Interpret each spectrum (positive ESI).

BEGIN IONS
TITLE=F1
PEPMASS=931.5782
195.103 1
198.056 3
216.063 11 C5H15NO6P+
217.057 2
225.135 2
280.098 2
294.277 11 C19H36NO+
295.291 2
317.075 2
325.272 100
326.277 14
327.296 2
340.186 1
405.240 11
406.238 3
434.730 2
437.189 2
448.281 26 C22H43NO6P+
449.282 5
461.194 1
466.292 63 C22H45NO7P+
466.508 2
467.291 15
468.303 3
476.281 3
488.270 2
488.317 2
510.270 2
536.730 2
564.508 5
584.171 2
603.533 4
605.544 2
681.618 2
749.759 1
814.441 2
END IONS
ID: Ion formula probably C44H89N2O14P2+. Class: Glycerophospholipids. RT = 6.4 min

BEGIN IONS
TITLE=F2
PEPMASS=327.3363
187.130 1
192.956 1
212.062 1
221.232 2
231.205 2
239.238 9 C16H31O+
240.237 1
241.078 1
253.109 1
256.263 17 C16H34NO+
257.268 3
268.123 2
268.254 1
281.007 1
282.028 1
294.172 1
308.298 4
310.311 100 C20H40NO+
311.314 23
311.886 1
312.304 1
316.995 1
327.332 5
END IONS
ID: Likely formula C20H42N2O ([M+H]+, ion C20H43N2O+). A better scan would help confirm this. RT = 6.5 min.
Candidates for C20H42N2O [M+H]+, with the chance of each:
- N-(2-aminoethyl)octadecanamide, CCCCCCCCCCCCCCCCCC(=O)NCCN 12%
- palmitoylputrescine, CCCCCCCCCCCCCCCC(=O)NCCCCN 10%
- none of these 78%

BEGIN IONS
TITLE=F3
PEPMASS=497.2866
177.168 3
195.175 3
203.088 3
209.126 3
226.940 2
233.229 5
247.055 5
251.230 2
258.107 2
267.143 4
267.177 2
272.925 2
286.235 2
295.032 2
309.140 3
322.294 2
324.976 3
325.273 100 C20H37O3+
326.277 24
327.278 7
331.207 2
345.192 2
364.981 2
365.065 2
383.217 4
419.225 3
434.227 3
435.216 2
437.027 3
437.202 6
437.347 3
438.203 2
461.197 8
483.053 3
484.081 2
495.270 15
END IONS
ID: Probably LPG 17:1, C23H45O9P, as [M+H]+. RT = 6.5 min

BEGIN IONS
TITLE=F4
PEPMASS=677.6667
322.310 13 C21H40NO+
323.313 2
339.336 100 C21H43N2O+
340.340 19
341.339 3
END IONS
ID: Tentatively the lipid FA 18:1 amide of 1,3-diaminopropane (C21H42N2O, [2M+H]+). Another ion of the same compound would help confirm this. RT = 6.2 min

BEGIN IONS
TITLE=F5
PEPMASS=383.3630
182.048 2
194.153 2
198.993 2
207.165 2
216.074 2
226.961 2
227.195 2
228.197 2
231.218 3
236.198 2
245.224 2
250.134 2
263.236 4
264.260 4
282.282 2
283.280 3
285.142 2
292.297 2
296.296 2
301.225 4
306.309 2
310.273 5 C19H36NO2+
311.281 3
313.288 2
320.335 6
321.337 6
348.327 17 C23H42NO+
349.345 3
350.345 2
354.925 2
365.345 7
366.337 64 C23H44NO2+
367.340 17
368.339 4
381.324 2
383.361 100
END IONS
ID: Likely formula C23H46N2O2 ([M+H]+, ion C23H47N2O2+). RT = 6.4 min

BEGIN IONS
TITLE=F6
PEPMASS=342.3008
188.823 2
205.119 2
224.024 2
229.945 3
238.251 3
249.023 2
250.030 3
253.115 3
269.800 4
277.179 2
282.279 100 C18H36NO+
283.284 11
294.061 1
321.963 2
342.301 11 C20H40NO3+ precursor
END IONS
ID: Ion formula probably C20H40NO3+. RT = 6.1 min

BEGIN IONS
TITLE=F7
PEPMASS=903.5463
216.066 7 C12H10NO3+
225.038 8
251.064 7 C4H16N2O8P+
258.129 7
289.110 8
311.257 100 C19H35O3+
312.261 12
325.280 7
331.182 10
391.220 10
429.167 9
429.346 8 C27H45N2O2+
434.261 16
452.276 47 C21H43NO7P+
453.273 23
456.831 8
489.135 9
490.224 11
492.046 10
510.055 11
520.192 7 C15H40NO14P2+
521.214 7
543.690 10
545.090 11
548.767 9
575.246 9
577.508 9
674.297 8
707.045 9
718.117 7
765.145 7
780.332 9
788.018 7
797.002 7
840.500 9
842.384 8
END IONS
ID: Ion formula probably C42H85N2O14P2+. A better scan would help confirm this. RT = 6.1 min

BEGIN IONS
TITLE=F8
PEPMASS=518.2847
173.128 6
187.081 7
195.000 11
207.052 8
254.994 7
261.095 8
267.125 7
273.109 4
282.160 4
302.184 4
308.171 6
337.270 4 C19H38NaO3+
339.316 6
340.342 5
354.153 4
377.262 4
390.174 4
395.280 11
405.343 5
409.090 6
417.270 6
420.185 5
424.027 4
431.363 6
432.368 5
441.489 6
454.894 5
457.232 15 C21H39NaO7P+
458.238 9
475.123 6
475.241 100 C21H41NaO8P+
476.240 19 C20H40NNaO8P+
476.326 6
477.240 4
510.728 5
516.305 5
END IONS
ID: Tentatively the lipid PE 18:0 (C23H46NO8P, [M+Na]+). RT = 6.2 min

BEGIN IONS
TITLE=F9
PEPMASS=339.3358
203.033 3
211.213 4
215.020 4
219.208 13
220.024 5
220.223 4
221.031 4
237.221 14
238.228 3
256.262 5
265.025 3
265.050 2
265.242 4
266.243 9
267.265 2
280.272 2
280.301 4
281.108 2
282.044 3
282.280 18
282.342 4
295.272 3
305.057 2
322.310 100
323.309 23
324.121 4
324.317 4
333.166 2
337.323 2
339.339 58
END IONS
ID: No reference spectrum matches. Tentative formulas, best first: C21H43N2O+ (35% of fragment height). The first would be C21H42N2O as [M+H]+. Assuming C21H43N2O+: fragments: 322.310 C21H40NO+, 282.280 C18H36NO+, 237.221 C16H29O+. Losses from the precursor: NH3 to 322.310. RT = 6.1 min

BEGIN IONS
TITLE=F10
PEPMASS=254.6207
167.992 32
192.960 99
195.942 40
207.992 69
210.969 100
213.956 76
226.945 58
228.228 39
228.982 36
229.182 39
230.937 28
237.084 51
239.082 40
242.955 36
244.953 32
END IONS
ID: Likely inorganic or metal-containing ion. RT = 6.1 min

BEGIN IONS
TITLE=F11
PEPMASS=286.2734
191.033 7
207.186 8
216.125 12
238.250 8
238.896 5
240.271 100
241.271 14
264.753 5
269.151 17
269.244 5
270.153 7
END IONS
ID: Ion formula probably C17H36NO2+. RT = 6.3 min

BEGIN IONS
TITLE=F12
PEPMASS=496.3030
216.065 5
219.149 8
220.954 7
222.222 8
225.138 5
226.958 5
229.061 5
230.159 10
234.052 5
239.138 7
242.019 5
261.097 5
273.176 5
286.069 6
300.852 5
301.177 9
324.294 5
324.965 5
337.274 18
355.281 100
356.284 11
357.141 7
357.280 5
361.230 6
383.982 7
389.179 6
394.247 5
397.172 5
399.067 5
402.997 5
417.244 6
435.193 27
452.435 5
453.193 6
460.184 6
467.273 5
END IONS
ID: Ion formula C23H47NO8P+; adduct and structure open. RT = 6.1 min

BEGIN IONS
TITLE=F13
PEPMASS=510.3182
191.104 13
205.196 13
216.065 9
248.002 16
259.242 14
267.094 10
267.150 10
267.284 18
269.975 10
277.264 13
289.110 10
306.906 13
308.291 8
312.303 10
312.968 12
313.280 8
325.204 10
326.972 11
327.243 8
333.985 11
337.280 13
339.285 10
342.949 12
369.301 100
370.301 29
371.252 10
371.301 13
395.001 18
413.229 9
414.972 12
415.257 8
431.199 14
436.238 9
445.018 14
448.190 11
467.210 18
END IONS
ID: Ion formula C24H49NO8P+; adduct and structure open. RT = 6.5 min

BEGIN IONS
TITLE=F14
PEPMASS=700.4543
181.158 4 C12H21O+
217.152 4
241.170 4
323.134 5
341.335 4
397.226 4
405.226 4
407.234 7 C23H36O4P+
425.238 7
434.800 4
453.274 6 C25H42O5P+
484.279 6
488.413 4
489.418 6
523.193 4
524.508 4
543.786 4
569.396 4 C32H58O6P+
587.384 11 C35H56O5P+
587.426 6
604.715 4
605.406 9
606.378 4 C30H57NO9P+
624.410 4
646.423 6 C37H61NO6P+
647.422 4
664.431 36 C37H63NO7P+
665.438 18 C37H64NO7P+•
666.453 5
667.453 5
673.483 5
682.449 100
683.449 55 C37H66NO8P+•
684.430 6
684.466 8
700.453 5 C37H67NO9P+ precursor
END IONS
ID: Ion formula probably C37H67NO9P+. Another ion of the same compound would help confirm this. RT = 6.3 min

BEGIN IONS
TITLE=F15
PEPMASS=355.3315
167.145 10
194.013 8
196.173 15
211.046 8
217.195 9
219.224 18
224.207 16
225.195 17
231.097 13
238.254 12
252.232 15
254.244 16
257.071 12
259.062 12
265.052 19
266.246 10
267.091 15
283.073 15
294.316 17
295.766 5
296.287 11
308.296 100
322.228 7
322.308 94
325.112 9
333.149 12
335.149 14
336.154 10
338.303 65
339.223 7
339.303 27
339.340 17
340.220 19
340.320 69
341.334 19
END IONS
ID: Ion formula C21H43N2O2+; adduct and structure open. RT = 6.2 min

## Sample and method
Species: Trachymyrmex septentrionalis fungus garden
Instrument: maXis
Method: C18 reversed phase, ESI, maXis Q-TOF
Extract: dichloromethane/methanol
Material: fungus garden
Project: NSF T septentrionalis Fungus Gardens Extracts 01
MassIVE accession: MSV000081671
